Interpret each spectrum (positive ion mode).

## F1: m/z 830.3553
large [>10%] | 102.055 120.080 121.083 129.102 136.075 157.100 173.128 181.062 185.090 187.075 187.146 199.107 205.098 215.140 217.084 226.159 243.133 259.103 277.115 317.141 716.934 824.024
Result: Small ions: 120.080 C8H10N+, 102.055 C4H8NO2+. Observed at 405 s.

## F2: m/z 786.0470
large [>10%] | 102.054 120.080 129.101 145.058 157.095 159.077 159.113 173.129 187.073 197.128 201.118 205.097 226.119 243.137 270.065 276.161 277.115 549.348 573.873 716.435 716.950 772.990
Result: Small ions: 120.080 C8H10N+, 102.054 C4H8NO2+. Observed at 419 s.

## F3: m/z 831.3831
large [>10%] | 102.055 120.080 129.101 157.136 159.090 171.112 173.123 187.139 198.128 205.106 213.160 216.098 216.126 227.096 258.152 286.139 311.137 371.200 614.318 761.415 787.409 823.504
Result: Small ions: 120.080 C8H10N+, 102.055 C4H8NO2+. Observed at 453 s.

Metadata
Sample origin: Homo sapiens
Instrument: maXis
Preparation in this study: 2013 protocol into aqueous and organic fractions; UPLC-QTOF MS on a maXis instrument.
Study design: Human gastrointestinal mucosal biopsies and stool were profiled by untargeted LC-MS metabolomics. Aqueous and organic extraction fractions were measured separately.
Method: aqueous extract, maXis
Material: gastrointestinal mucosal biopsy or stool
Project: Human dataset
Tags: Human, Gastrointestinal tract
Accession: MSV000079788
